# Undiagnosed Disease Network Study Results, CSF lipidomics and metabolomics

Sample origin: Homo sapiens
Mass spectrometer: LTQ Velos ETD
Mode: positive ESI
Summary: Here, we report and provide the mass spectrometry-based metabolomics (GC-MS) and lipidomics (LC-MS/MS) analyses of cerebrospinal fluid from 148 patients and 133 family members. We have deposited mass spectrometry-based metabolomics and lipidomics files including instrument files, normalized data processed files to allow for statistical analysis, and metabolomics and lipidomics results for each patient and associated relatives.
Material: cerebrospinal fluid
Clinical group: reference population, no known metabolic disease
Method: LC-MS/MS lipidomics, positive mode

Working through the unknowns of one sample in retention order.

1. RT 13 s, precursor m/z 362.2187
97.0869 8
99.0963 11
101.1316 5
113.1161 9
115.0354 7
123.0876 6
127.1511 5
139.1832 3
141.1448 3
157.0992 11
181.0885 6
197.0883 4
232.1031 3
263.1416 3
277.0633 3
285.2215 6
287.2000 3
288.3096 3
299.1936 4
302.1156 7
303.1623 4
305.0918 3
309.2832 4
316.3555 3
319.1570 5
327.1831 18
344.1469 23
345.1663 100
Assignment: Losses from the precursor: H2O + NH3 to 327.1831. Small ions: 101.1316 C7H17+. No formula scored well. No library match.

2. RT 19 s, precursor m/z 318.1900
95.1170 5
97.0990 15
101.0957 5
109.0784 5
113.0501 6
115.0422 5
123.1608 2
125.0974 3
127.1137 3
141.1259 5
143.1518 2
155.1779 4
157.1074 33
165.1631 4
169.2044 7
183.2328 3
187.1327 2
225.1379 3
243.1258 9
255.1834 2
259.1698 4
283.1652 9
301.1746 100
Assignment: The ion is C15H28NO6+. A better scan would help confirm this. Some main peaks are unassigned, so the spectrum may be mixed.

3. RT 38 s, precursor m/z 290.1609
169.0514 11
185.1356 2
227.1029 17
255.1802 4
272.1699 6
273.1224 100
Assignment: The ion is C13H24NO6+. A better scan would help confirm this.

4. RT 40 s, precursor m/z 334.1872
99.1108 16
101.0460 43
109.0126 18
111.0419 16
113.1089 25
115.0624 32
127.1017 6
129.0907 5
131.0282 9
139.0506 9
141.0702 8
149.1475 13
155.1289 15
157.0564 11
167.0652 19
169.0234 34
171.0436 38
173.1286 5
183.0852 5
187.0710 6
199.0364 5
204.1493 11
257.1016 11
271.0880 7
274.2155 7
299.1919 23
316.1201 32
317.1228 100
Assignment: Small ions: 141.0702 C11H9+. No formula scored well. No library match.

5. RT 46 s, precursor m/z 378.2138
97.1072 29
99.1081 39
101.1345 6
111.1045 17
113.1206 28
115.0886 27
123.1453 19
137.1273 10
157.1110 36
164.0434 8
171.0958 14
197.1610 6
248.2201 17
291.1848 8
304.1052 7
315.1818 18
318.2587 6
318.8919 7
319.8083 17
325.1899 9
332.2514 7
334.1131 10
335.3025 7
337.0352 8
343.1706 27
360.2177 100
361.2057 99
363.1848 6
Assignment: Best ion formula, uncertain: C17H32NO8+. A better scan would help confirm this.

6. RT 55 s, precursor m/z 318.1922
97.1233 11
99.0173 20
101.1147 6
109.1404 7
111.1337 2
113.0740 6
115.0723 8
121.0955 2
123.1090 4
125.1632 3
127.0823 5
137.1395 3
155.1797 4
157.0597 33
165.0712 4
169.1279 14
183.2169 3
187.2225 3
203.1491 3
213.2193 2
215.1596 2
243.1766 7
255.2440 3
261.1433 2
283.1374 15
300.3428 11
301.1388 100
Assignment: The ion is C15H28NO6+. A better scan would help confirm this. Some main peaks are unassigned, so the spectrum may be mixed.

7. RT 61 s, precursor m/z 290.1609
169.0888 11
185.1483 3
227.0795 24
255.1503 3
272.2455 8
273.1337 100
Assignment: Ion C13H24NO6+, likely [M+NH4]+ of C13H20O6; structure open. A better scan would help confirm this.
Candidates for C13H20O6 [M+NH4]+, with the chance of each: 6,8-dioxotridecanedioic acid, O=C(O)CCCCC(=O)CC(=O)CCCCC(=O)O 4% | CCC1CC(=O)OC(C)CC(=O)OC(C)CC(=O)O1 3% | CC(C)(CC(=O)CC(=O)CC(C)(C)C(=O)O)C(=O)O (in silico) 3% | none of these 90%
Peak assignments: 273.1337 = C13H21O6+

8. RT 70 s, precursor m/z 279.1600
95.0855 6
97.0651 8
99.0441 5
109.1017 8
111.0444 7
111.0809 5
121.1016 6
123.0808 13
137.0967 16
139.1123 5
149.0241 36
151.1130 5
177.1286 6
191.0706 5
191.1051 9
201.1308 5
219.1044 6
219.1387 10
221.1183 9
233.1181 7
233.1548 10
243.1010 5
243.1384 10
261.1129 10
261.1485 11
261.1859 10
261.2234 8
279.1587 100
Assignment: Ion C16H23O4+, likely [M+H]+ of C16H22O4; structure open.
Peak assignments: 279.1587 = precursor | 261.1485 = C16H21O3+ | 243.1384 = C16H19O2+ | 233.1548 = C15H21O2+ | 233.1181 = C14H17O3+ | 221.1183 = C13H17O3+ | 219.1387 = C14H19O2+ | 191.0706 = C11H11O3+ | 177.1286 = C12H17O+ | 151.1130 = C10H15O+ | 149.0241 = C8H5O3+ | 139.1123 = C9H15O+ | 137.0967 = C9H13O+ | 123.0808 = C8H11O+ | 121.1016 = C9H13+ | 111.0809 = C7H11O+ | 111.0444 = C6H7O2+ | 109.1017 = C8H13+ | 99.0441 = C5H7O2+ | 97.0651 = C6H9O+ | 95.0855 = C7H11+

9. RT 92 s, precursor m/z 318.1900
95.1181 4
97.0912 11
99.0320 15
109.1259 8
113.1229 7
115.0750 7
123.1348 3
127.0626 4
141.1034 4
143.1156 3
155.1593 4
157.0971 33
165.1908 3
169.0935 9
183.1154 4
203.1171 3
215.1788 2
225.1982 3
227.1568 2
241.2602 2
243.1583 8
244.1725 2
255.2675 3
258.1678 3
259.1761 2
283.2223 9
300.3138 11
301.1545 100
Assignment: The ion is C15H28NO6+. A better scan would help confirm this.

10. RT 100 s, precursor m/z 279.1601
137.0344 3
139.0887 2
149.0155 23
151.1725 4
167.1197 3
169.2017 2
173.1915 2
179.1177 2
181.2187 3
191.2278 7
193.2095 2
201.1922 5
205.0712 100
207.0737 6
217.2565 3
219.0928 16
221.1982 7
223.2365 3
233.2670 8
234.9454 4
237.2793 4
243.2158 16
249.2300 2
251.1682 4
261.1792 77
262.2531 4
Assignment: The ion is C16H23O4+. A better scan would help confirm this. Some main peaks are unassigned, so the spectrum may be mixed.

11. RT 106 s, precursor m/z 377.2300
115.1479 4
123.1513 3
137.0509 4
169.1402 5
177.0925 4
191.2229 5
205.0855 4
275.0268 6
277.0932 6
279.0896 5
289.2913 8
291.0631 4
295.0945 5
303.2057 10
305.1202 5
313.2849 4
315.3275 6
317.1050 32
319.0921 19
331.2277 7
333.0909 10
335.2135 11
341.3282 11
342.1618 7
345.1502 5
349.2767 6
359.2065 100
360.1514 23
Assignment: Best ion formula, uncertain: C20H34NaO5+. A better scan would help confirm this. Some main peaks are unassigned, so the spectrum may be mixed.

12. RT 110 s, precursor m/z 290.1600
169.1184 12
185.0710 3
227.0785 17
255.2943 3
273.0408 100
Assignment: The ion is C13H24NO6+. A better scan would help confirm this. Some main peaks are unassigned, so the spectrum may be mixed.

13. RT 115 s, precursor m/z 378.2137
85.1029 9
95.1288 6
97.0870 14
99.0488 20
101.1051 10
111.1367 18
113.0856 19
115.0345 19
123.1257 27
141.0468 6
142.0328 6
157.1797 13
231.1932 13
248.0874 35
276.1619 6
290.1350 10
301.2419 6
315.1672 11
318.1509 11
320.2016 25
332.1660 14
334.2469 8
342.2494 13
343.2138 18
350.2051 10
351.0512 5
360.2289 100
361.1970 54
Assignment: Best ion formula, uncertain: C17H32NO8+. A better scan would help confirm this.

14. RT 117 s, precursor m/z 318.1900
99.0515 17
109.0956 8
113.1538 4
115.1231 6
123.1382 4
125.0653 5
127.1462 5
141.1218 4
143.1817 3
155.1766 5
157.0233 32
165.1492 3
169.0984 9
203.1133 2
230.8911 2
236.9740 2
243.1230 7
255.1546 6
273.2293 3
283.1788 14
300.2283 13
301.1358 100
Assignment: The ion is C15H28NO6+. A better scan would help confirm this. Some main peaks are unassigned, so the spectrum may be mixed.

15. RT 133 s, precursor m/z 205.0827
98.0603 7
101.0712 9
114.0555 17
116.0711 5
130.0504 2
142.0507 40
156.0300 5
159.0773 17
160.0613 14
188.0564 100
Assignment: Ion C7H13N2O5+, likely [M+H]+ of C7H12N2O5; structure open.
Peak assignments: 188.0564 = C7H10NO5+ | 160.0613 = C6H10NO4+ | 159.0773 = C6H11N2O3+ | 156.0300 = C6H6NO4+ | 142.0507 = C6H8NO3+ | 116.0711 = C5H10NO2+ | 114.0555 = C5H8NO2+ | 101.0712 = C4H9N2O+ | 98.0603 = C5H8NO+

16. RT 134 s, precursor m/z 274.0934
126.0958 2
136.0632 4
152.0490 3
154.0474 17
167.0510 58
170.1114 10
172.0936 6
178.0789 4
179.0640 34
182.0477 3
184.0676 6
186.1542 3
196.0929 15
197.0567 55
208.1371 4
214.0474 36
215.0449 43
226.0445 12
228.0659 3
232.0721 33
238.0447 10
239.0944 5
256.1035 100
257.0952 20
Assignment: The ion is C11H16NO7+. A better scan would help confirm this. Some main peaks are unassigned, so the spectrum may be mixed.

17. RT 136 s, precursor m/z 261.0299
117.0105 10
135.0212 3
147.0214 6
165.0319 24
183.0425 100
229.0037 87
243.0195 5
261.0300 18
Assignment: Reads as metal adduct ion.

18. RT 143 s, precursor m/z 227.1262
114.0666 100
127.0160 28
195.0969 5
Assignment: Possibly a dimer of the ion at 114.0666. Ranked ion formulas (unconfirmed): C12H19O4+ (63% of fragment height). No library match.

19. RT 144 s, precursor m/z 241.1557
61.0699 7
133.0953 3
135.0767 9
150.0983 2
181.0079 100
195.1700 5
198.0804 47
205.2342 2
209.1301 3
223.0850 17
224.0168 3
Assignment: Best ion formula, uncertain: C12H21N2O3+. A better scan would help confirm this.
